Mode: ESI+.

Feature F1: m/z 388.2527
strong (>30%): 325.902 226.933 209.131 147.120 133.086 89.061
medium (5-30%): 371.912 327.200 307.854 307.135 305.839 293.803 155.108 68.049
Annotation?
Composition C16H38NO9+; not identified further. A better scan would help confirm this. Some main peaks are unassigned, so the spectrum may be mixed. It comes off at 1.8 min.

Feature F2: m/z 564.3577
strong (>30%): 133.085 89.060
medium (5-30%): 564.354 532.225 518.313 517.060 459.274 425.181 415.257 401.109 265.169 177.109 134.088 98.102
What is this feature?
[M+NH4]+ of C24H50O13, probably dodecaethylene glycol, OCCOCCOCCOCCOCCOCCOCCOCCOCCOCCOCCOCCO. It comes off at 1.8 min.

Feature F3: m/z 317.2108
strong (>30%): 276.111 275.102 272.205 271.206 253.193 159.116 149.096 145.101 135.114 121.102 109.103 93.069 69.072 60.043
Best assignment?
Composition C20H29O3+; not identified further. It comes off at 1.8 min.

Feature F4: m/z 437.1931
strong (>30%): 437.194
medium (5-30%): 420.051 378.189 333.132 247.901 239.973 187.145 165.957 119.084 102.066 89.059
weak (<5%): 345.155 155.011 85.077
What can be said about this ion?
Best ion formula, uncertain: C24H30NaO6+. A better scan would help confirm this. It comes off at 1.9 min.

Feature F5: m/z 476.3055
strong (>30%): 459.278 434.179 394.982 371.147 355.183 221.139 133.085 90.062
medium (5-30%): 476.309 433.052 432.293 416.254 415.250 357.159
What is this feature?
[M+NH4]+ of C20H42O11, probably decaethylene glycol, OCCOCCOCCOCCOCCOCCOCCOCCOCCOCCO. Some main peaks are unassigned, so the spectrum may be mixed. It comes off at 1.9 min.

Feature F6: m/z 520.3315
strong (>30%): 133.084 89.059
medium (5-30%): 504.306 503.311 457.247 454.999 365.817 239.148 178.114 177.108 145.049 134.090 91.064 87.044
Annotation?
Composition C22H50NO12+; not identified further. A better scan would help confirm this. Some main peaks are unassigned, so the spectrum may be mixed. It comes off at 2.0 min.

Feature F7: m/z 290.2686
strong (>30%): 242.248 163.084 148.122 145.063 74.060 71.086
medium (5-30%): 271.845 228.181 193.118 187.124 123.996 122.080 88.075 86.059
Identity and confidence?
Likely formula C16H35NO3 ([M+H]+, ion C16H36NO3+). Some main peaks are unassigned, so the spectrum may be mixed. It comes off at 2.2 min.

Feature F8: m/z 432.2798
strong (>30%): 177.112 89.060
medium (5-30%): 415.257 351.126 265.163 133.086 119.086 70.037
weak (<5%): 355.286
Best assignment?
[M+NH4]+ of C18H38O10, probably Nonaethylene glycol, OCCOCCOCCOCCOCCOCCOCCOCCOCCO. It comes off at 2.2 min.
Structure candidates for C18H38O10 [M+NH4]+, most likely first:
- Nonaethylene glycol, OCCOCCOCCOCCOCCOCCOCCOCCOCCO (0.83)
- other (0.17)
Annotated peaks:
- 177.112 C8H17O4+ (piece *CCOCCOCCOCCO)
- 133.086 C6H13O3+ (piece *CCOCCOCCO)
- 119.086 C9H11+
- 89.060 C4H9O2+ (piece *CCOCCO)

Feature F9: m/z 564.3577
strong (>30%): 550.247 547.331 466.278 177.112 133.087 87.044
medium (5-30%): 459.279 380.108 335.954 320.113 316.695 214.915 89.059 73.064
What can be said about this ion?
[M+NH4]+ of C24H50O13, probably dodecaethylene glycol, OCCOCCOCCOCCOCCOCCOCCOCCOCCOCCOCCOCCO. It comes off at 2.3 min.
Structure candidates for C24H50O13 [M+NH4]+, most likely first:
- dodecaethylene glycol, OCCOCCOCCOCCOCCOCCOCCOCCOCCOCCOCCOCCO (0.87)
- other (0.13)
Annotated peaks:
- 547.331 C24H51O13+ loss of NH3
- 459.279 C20H43O11+ (piece *OCCOCCOCCOCCOCCOCCOCCOCCOCCOCCO)
- 177.112 C8H17O4+ (piece *CCOCCOCCOCCO)
- 89.059 C4H9O2+ (piece *CCOCCO)
- 87.044 C4H7O2+
- 73.064 C4H9O+

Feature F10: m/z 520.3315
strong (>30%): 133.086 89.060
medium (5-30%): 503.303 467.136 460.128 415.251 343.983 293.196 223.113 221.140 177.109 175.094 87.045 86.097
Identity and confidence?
Best ion formula, uncertain: C22H50NO12+. A better scan would help confirm this. It comes off at 2.5 min.
Annotated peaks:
- 223.113 C16H15O+
- 221.140 C13H19NO2+•
- 133.086 C6H13O3+
- 89.060 C4H9O2+
- 87.045 C4H7O2+

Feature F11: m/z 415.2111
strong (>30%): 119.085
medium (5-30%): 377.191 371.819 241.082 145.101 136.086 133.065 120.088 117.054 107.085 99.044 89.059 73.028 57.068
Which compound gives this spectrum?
Likely formula C24H30O6 ([M+H]+, ion C24H31O6+). It comes off at 2.5 min.
Annotated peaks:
- 145.101 C11H13+
- 133.065 C9H9O+
- 119.085 C9H11+
- 117.054 C5H9O3+
- 107.085 C8H11+
- 99.044 C5H7O2+
- 73.028 C3H5O2+

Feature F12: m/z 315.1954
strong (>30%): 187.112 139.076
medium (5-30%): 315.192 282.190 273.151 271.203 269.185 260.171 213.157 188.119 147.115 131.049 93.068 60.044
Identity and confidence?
Likely formula C20H26O3 ([M+H]+, ion C20H27O3+). It comes off at 2.5 min.

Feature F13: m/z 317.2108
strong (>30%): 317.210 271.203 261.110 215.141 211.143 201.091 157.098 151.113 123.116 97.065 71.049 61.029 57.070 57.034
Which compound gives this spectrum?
Best ion formula, uncertain: C20H29O3+. It comes off at 2.5 min.

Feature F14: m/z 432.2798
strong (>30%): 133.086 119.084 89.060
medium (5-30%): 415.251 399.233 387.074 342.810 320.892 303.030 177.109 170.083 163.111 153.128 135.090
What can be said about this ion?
[M+NH4]+ of C18H38O10, probably Nonaethylene glycol, OCCOCCOCCOCCOCCOCCOCCOCCOCCO. Class: Organooxygen compounds. A better scan would help confirm this. It comes off at 2.7 min.
Structure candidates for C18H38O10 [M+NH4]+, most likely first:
- Nonaethylene glycol, OCCOCCOCCOCCOCCOCCOCCOCCOCCO (0.71)
- other (0.29)
Annotated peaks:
- 163.111 C11H15O+
- 153.128 C10H17O+
- 133.086 C6H13O3+ (piece *CCOCCOCCO)
- 89.060 C4H9O2+ (piece *CCOCCO)

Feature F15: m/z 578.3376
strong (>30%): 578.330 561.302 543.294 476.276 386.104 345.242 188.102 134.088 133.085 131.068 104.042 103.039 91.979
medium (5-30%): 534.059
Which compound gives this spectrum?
Low-mass fragments fit 103.039 C4H7O3+. Formula: undetermined. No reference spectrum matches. It comes off at 2.8 min.

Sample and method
Sample origin: Tunicata
Mass spectrometer: 6545 Q-TOF LC/MS
Preparation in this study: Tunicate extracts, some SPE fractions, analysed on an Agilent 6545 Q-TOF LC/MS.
Method: Agilent 6545 Q-TOF LC/MS
Material: tunicate
Project: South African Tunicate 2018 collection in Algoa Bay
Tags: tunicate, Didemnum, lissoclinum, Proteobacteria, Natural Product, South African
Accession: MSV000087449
